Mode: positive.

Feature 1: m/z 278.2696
'81.0706': 56 (C6H9+); '85.1018': 999 (C6H13+); '87.0810': 171 (C5H11O+); '93.0704': 21; '95.0860': 43 (C7H11+); '99.1174': 101 (C7H15+); '103.0759': 249 (C5H11O2+); '107.0864': 33; '121.1016': 44 (C9H13+); '132.9789': 24; '135.1172': 29; '137.1337': 30; '141.1643': 83 (C10H21+); '146.9738': 22; '157.1720': 23; '185.1904': 66 (C12H25O+ loss of C3H11NO2); '243.2108': 33; '243.2322': 154 (C15H31O2+ loss of H2O + NH3); '261.2428': 96 (C15H33O3+ loss of NH3)
Call: Likely formula C15H32O3 ([M+NH4]+, ion C15H36NO3+). It comes off at 401 s.
Possible structures for C15H32O3 [M+NH4]+ (probability): 19% CCCCCCCCCCOCCOCC(C)O (in silico); 81% other

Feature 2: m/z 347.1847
'81.0707': 118 (C6H9+); '93.0703': 143 (C7H9+); '95.0499': 67 (C6H7O+); '95.0862': 84 (C7H11+); '105.0705': 85 (C8H9+); '107.0862': 124 (C8H11+); '109.0652': 64 (C7H9O+); '109.1018': 148 (C8H13+); '119.0857': 149 (C9H11+); '121.1016': 111 (C9H13+); '123.1175': 95 (C9H15+); '125.0961': 58 (C8H13O+); '133.1016': 119 (C10H13+); '135.0810': 105 (C9H11O+); '143.0860': 67 (C11H11+); '145.1015': 100 (C11H13+); '147.0807': 75 (C10H11O+); '149.0963': 85 (C10H13O+); '151.1121': 999 (C10H15O+); '159.1175': 106 (C12H15+); '165.0917': 117 (C10H13O2+); '169.1019': 67 (C13H13+); '173.1332': 75 (C13H17+); '179.1071': 71 (C11H15O2+); '187.1122': 59 (C13H15O+); '189.1277': 63 (C13H17O+); '201.1282': 72 (C14H17O+); '215.1071': 72 (C14H15O2+); '229.1242': 65 (C15H17O2+); '247.1699': 107 (C16H23O2+); '257.1908': 104 (C18H25O+ loss of C2H2O4); '275.2001': 290; '285.1860': 279 (C19H25O2+ loss of CH2O3); '303.1960': 543 (C19H27O3+ loss of CO2); '317.1751': 58 (C19H25O4+ loss of CH2O); '331.1924': 199
Call: Likely formula C20H26O5 ([M+H]+, ion C20H27O5+). It comes off at 321 s.

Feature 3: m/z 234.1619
'79.0551': 41 (C6H7+); '81.0706': 176 (C6H9+); '83.0863': 357 (C6H11+); '86.0607': 59 (C4H8NO+); '88.0761': 29 (C4H10NO+); '93.0704': 71 (C7H9+); '95.0863': 106 (C7H11+); '97.0653': 133 (C6H9O+); '97.1018': 271 (C7H13+); '100.0761': 154 (C5H10NO+); '107.0860': 120 (C8H11+); '109.1019': 46 (C8H13+); '111.0809': 102 (C7H11O+); '111.1173': 32 (C8H15+); '114.0917': 114 (C6H12NO+); '121.1015': 115 (C9H13+); '123.1173': 64 (C9H15+); '125.0963': 93 (C8H13O+); '128.1073': 76 (C7H14NO+); '135.1167': 52; '139.1482': 27 (C10H19+ loss of C2H6ClNO); '142.1230': 25 (C8H16NO+ loss of C4H9Cl); '163.1483': 369; '181.1588': 202; '198.1853': 181 (C12H24NO+ loss of HCl); '234.1623': 999 (C12H25ClNO+ precursor)
Call: Ion formula probably C12H25ClNO+. It comes off at 325 s.

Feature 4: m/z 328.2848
'81.0706': 94 (C6H9+); '83.0862': 105 (C6H11+); '93.0707': 36; '95.0861': 238 (C7H11+); '97.0657': 30; '97.1017': 88 (C7H13+); '99.0813': 21; '105.0708': 29; '107.0865': 34; '109.1016': 159 (C8H13+); '111.0812': 32; '119.0857': 47 (C9H11+); '121.1021': 26; '123.0814': 22; '123.1174': 21; '133.1015': 77 (C10H13+); '135.1179': 33; '137.0966': 27; '147.1173': 45 (C11H15+); '149.1331': 37; '151.1481': 55 (C11H19+); '175.1484': 412 (C13H19+); '193.1590': 259; '211.1697': 160 (C13H23O2+); '212.2021': 27; '228.1961': 999 (C13H26NO2+); '229.1800': 61 (C13H25O3+ loss of C6H13N); '230.2132': 20
Call: Composition C19H38NO3+; not identified further. This scan alone may not settle the call. It comes off at 360 s.

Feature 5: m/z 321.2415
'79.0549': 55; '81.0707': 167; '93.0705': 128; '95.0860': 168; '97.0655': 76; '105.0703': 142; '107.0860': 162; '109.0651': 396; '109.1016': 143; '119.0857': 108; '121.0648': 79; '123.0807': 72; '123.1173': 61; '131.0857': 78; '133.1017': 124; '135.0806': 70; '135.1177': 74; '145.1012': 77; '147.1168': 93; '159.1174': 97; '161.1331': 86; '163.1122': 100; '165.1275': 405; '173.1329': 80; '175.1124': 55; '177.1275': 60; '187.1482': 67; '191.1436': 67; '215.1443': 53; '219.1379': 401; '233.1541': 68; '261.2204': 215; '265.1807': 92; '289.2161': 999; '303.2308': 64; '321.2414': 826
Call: Precursor loses CH4O to 289.2161, C2H4O2 to 261.2204. Fragments with one fitting formula: 173.1329 C13H17+, 161.1331 C12H17+, 159.1174 C12H15+, 147.1168 C11H15+, 145.1012 C11H13+, 135.1177 C10H15+, 133.1017 C10H13+, 131.0857 C10H11+, 123.1173 C9H15+, 119.0857 C9H11+, 109.1016 C8H13+, 107.0860 C8H11+, 105.0703 C8H9+, 97.0655 C6H9O+, 95.0860 C7H11+, 93.0705 C7H9+, 81.0707 C6H9+, 79.0549 C6H7+. It comes off at 346 s.

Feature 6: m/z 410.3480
'83.0862': 64 (C6H11+); '85.1019': 329 (C6H13+); '87.0448': 77 (C4H7O2+); '89.0603': 999; '97.1018': 23; '99.1175': 25; '103.0756': 31; '117.0912': 26; '131.1068': 126 (C7H15O2+); '133.0863': 57; '141.1638': 21; '147.1020': 49 (C7H15O3+); '177.1121': 65; '185.1909': 32; '201.8951': 23; '229.2165': 165; '287.2585': 46; '335.2754': 26; '393.3220': 143 (C21H45O6+ loss of NH3)
Call: Tentatively 2-[2-[2-[2-(2-undecoxyethoxy)ethoxy]ethoxy]ethoxy]ethanol, CCCCCCCCCCCOCCOCCOCCOCCOCCO or a related isomer (C21H44O6, [M+NH4]+). Likely class: Organooxygen compounds. It comes off at 390 s.

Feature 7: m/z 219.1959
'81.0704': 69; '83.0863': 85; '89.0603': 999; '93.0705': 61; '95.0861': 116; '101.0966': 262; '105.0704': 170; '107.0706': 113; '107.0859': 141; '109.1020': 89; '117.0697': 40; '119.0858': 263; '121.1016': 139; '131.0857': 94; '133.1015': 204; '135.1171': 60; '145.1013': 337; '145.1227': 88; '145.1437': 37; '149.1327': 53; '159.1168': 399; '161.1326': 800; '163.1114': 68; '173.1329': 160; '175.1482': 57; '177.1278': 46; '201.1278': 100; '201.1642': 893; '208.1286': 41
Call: Likely formula C12H26O3 ([M+H]+, ion C12H27O3+). Some main peaks are unassigned, so the spectrum may be mixed. It comes off at 342 s.

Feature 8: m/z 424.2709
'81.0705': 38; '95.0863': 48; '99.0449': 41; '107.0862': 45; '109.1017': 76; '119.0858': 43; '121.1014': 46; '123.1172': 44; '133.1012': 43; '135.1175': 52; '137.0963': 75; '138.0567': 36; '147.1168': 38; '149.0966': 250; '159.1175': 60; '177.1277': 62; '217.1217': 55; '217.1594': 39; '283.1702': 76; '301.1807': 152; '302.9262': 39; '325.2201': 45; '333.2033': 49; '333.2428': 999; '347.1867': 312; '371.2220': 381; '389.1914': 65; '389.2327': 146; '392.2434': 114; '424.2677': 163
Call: Fragments with one fitting formula: 159.1175 C12H15+, 135.1175 C10H15+, 109.1017 C8H13+. Ranked ion formulas (unconfirmed): C23H38NO6+ 0.25. It comes off at 331 s.

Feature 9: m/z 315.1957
'81.0703': 46 (C6H9+); '93.0702': 49 (C7H9+); '95.0860': 65 (C7H11+); '105.0341': 50 (C7H5O+); '107.0858': 76 (C8H11+); '109.1018': 277 (C8H13+); '119.0859': 43 (C9H11+); '121.1012': 38 (C9H13+); '131.0853': 44 (C10H11+); '143.0852': 37 (C11H11+); '145.0650': 64 (C10H9O+); '149.0599': 256 (C9H9O2+); '157.1013': 48 (C12H13+); '169.1016': 38 (C13H13+); '171.1166': 65 (C13H15+); '173.1324': 130 (C13H17+); '185.0961': 51 (C13H13O+); '187.1122': 37 (C13H15O+); '199.1121': 149 (C14H15O+); '199.1489': 46 (C15H19+); '203.1068': 45 (C13H15O2+); '213.1277': 79 (C15H17O+); '215.1070': 44 (C14H15O2+); '231.1746': 40 (C16H23O+ loss of C4H4O2); '241.1224': 57 (C16H17O2+ loss of C4H10O); '241.1958': 41 (C18H25+ loss of C2H2O3); '245.1898': 63; '251.1800': 38 (C19H23+ loss of CH2O2 + H2O); '255.1743': 67 (C18H23O+ loss of C2H4O2); '259.1686': 69; '269.1902': 188 (C19H25O+ loss of CH2O2); '273.1850': 64 (C18H25O2+ loss of C2H2O); '279.1766': 38 (C20H23O+ loss of 2 H2O); '287.2015': 104 (C19H27O2+ loss of CO); '297.1847': 302; '315.1955': 999 (C20H27O3+ precursor)
Call: Composition C20H27O3+; not identified further. It comes off at 337 s.

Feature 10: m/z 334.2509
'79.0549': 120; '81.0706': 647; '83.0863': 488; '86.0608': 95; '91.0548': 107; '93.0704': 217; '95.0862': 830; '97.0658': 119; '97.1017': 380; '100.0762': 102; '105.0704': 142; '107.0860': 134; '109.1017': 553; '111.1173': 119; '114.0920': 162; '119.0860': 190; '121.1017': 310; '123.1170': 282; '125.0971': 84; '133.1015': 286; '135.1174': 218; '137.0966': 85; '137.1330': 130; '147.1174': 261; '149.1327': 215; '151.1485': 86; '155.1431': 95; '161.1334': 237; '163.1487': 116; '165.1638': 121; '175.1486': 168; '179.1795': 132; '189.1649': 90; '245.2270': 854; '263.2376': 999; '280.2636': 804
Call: Ranked ion formulas (unconfirmed): C17H37NO3P+ 0.84. The first would be C17H36NO3P as [M+H]+. If C17H37NO3P+: main product ions: 189.1649 C14H21+, 179.1795 C13H23+, 175.1486 C13H19+, 165.1638 C12H21+, 163.1487 C12H19+, 161.1334 C12H17+, 151.1485 C11H19+, 149.1327 C11H17+, 147.1174 C11H15+, 137.1330 C10H17+, 135.1174 C10H15+, 133.1015 C10H13+, 123.1170 C9H15+, 121.1017 C9H13+, 119.0860 C9H11+, 111.1173 C8H15+, 109.1017 C8H13+, 107.0860 C8H11+, 105.0704 C8H9+, 97.1017 C7H13+, 95.0862 C7H11+, 93.0704 C7H9+, 91.0548 C7H7+, 83.0863 C6H11+, 81.0706 C6H9+, 79.0549 C6H7+. It comes off at 381 s.

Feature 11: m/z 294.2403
'79.0550': 104 (C6H7+); '81.0706': 152 (C6H9+); '83.0863': 58 (C6H11+); '85.1020': 191 (C6H13+); '89.0603': 999; '91.0550': 83 (C7H7+); '93.0705': 168 (C7H9+); '95.0860': 196 (C7H11+); '99.0810': 448 (C6H11O+); '105.0705': 88 (C8H9+); '107.0860': 86 (C8H11+); '109.1017': 55 (C8H13+); '119.0859': 156 (C9H11+); '121.1017': 123 (C9H13+); '129.0706': 48 (C10H9+); '133.0861': 328; '133.1015': 113 (C10H13+); '135.1173': 126 (C10H15+); '137.0965': 48 (C9H13O+); '137.1325': 63 (C10H17+); '145.1010': 150 (C11H13+); '151.0970': 549; '151.1121': 235 (C10H15O+); '161.1328': 340 (C12H17+); '163.1119': 158 (C11H15O+); '171.1172': 73; '175.1486': 82 (C13H19+); '179.1428': 225; '196.1695': 234 (C12H22NO+ loss of C6H10O); '217.1963': 49 (C16H25+ loss of C2H7NO2); '241.1959': 118 (C18H25+ loss of 2 H2O + NH3); '249.1851': 67 (C16H25O2+ loss of C2H7N); '259.2069': 167 (C18H27O+ loss of H2O + NH3); '277.2158': 139; '277.2424': 169 (C18H31NO+•); '294.2437': 112 (C18H32NO2+ precursor)
Call: Ion formula probably C18H32NO2+. It comes off at 339 s.

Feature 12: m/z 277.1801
'179.1068': 132 (C11H15O2+ loss of C6H10O); '219.1380': 29; '235.1695': 999 (C15H23O2+ loss of C2H2O); '277.1801': 692 (C17H25O3+ precursor)
Call: Likely formula C17H24O3 ([M+H]+, ion C17H25O3+). It comes off at 387 s.
Possible structures for C17H24O3 [M+H]+ (probability): 9% (3,6-ditert-butyl-2-formylphenyl) acetate, CC(=O)Oc1c(C(C)(C)C)ccc(C(C)(C)C)c1C=O; 4% (2,6-ditert-butyl-4-formylphenyl) acetate, CC(=O)Oc1c(C(C)(C)C)cc(C=O)cc1C(C)(C)C; 3% CC(=O)OC=C1C=C(C(C)(C)C)C(=O)C(C(C)(C)C)=C1; 84% other

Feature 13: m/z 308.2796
'83.0861': 24; '85.1018': 239 (C6H13+); '89.0603': 999; '107.0707': 56 (C4H11O3+); '133.0862': 277; '151.0967': 638 (C6H15O4+); '229.2161': 24; '291.2532': 200 (C16H35O4+ loss of NH3)
Call: Tentatively 2-[2-(2-decoxyethoxy)ethoxy]ethanol, CCCCCCCCCCOCCOCCOCCO or a related isomer (C16H34O4, [M+NH4]+). Likely class: Organooxygen compounds. It comes off at 368 s.
Possible structures for C16H34O4 [M+NH4]+ (probability): 56% 2-[2-(2-decoxyethoxy)ethoxy]ethanol, CCCCCCCCCCOCCOCCOCCO; 11% 2-[2-[2-(8-methylnonoxy)ethoxy]ethoxy]ethanol, CC(C)CCCCCCCOCCOCCOCCO; 33% other

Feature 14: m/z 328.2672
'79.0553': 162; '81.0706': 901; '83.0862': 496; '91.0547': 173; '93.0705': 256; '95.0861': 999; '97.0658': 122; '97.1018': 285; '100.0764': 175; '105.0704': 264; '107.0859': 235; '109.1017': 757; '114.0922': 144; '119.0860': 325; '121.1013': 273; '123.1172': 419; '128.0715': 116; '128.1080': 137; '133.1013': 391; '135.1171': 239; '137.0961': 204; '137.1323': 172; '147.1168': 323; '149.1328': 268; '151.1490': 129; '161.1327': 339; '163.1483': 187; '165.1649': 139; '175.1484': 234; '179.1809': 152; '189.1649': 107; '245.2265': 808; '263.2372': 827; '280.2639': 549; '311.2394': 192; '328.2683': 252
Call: Precursor loses CH4S to 280.2639. Ranked ion formulas (unconfirmed): C19H38NOS+ 0.59. The first would be C19H37NOS as [M+H]+. If C19H38NOS+: assigned ions: 280.2639 C18H34NO+, 263.2372 C18H31O+, 245.2265 C18H29+, 179.1809 C13H23+, 175.1484 C13H19+, 165.1649 C12H21+, 163.1483 C12H19+, 161.1327 C12H17+, 151.1490 C11H19+, 149.1328 C11H17+, 147.1168 C11H15+, 137.1323 C10H17+, 137.0961 C9H13O+, 135.1171 C10H15+, 133.1013 C10H13+, 128.1080 C7H14NO+, 123.1172 C9H15+, 121.1013 C9H13+, 119.0860 C9H11+, 114.0922 C6H12NO+, 109.1017 C8H13+, 107.0859 C8H11+, 105.0704 C8H9+, 100.0764 C5H10NO+, 97.1018 C7H13+, 97.0658 C6H9O+, 95.0861 C7H11+, 93.0705 C7H9+, 91.0547 C7H7+, 83.0862 C6H11+, 81.0706 C6H9+, 79.0553 C6H7+. It comes off at 393 s.

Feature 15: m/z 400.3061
'89.0604': 418; '93.0707': 73 (C7H9+); '119.0494': 28; '121.0652': 613 (C8H9O+); '133.0863': 195; '147.0811': 45 (C10H11O+); '151.9393': 22; '155.9760': 24; '165.0912': 423 (C10H13O2+); '177.1126': 56; '183.1020': 39; '209.1169': 101; '227.1297': 28; '233.1905': 68; '269.8846': 23; '271.1543': 999 (C14H23O5+); '277.2163': 44; '375.4268': 21; '383.2798': 113 (C22H39O5+ loss of NH3)
Call: [M+NH4]+ of C22H38O5, probably Triton X-45(n=4), CC(C)(C)CC(C)(C)c1ccc(OCCOCCOCCOCCO)cc1. Likely class: Benzene and substituted derivatives. It comes off at 378 s.
Possible structures for C22H38O5 [M+NH4]+ (probability): 79% Triton X-45(n=4), CC(C)(C)CC(C)(C)c1ccc(OCCOCCOCCOCCO)cc1; 21% other

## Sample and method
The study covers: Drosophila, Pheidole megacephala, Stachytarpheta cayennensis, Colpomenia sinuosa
MS platform: Q Exactive
Method: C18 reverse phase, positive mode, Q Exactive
Material: seawater dissolved organic matter
Extract: methanol (100%)
Latitude and longitude as deposited: 21.59 N, 157.95 W
Data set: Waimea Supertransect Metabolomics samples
